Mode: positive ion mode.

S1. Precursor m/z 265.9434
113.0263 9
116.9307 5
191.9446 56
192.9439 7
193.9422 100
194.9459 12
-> Likely inorganic or metal-containing ion. Estimated probability 0.80. Eluted at 1.4 min.

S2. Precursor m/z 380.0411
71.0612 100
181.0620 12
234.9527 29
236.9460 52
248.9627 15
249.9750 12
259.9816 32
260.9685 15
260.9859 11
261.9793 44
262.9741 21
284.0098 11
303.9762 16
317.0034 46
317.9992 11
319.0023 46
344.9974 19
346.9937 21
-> Low-mass fragments fit 71.0612 C3H7N2+. Tentative formulas, best first: C10H15N5O7PS+ 0.10. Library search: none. Eluted at 1.5 min.

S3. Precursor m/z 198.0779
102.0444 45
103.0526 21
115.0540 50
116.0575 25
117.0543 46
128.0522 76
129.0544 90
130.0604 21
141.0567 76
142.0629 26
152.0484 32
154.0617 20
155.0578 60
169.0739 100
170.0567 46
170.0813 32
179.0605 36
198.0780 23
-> No formula scored well. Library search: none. Eluted at 1.5 min.

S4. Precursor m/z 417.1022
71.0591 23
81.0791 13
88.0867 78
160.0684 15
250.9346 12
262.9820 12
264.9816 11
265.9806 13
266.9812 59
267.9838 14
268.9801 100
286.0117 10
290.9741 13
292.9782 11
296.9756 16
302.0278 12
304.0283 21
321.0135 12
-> Low-mass fragments fit 88.0867 C3H10N3+, 71.0591 C3H7N2+. No formula scored well. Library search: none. Eluted at 1.7 min.

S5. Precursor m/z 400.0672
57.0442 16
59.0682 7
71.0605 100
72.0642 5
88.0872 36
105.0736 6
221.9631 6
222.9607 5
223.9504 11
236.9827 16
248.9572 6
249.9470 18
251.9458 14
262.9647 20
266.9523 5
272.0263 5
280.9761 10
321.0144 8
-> Low-mass fragments fit 88.0872 C3H10N3+, 71.0605 C3H7N2+, 57.0442 C2H5N2+. Tentative formulas, best first: C10H19N5O8PS+ 0.09. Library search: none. Eluted at 1.7 min.

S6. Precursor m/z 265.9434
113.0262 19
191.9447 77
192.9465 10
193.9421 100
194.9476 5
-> Likely inorganic or metal-containing ion. Estimated probability 0.80. Eluted at 2.1 min.

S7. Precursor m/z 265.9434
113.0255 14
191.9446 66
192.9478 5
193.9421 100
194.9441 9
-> Likely inorganic or metal-containing ion. Estimated probability 0.80. Eluted at 2.6 min.

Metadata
Preparation in this study: Ethanol extracts partitioned with n-BuOH, analysed by UPLC-QTOF-MS/MS (Agilent 6545); pure compounds run as authentic standards.
Study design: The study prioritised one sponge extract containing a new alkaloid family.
Run type: standard
Method: UPLC-QTOF MS/MS, Agilent 6545
Title: Marine Specimens Lab
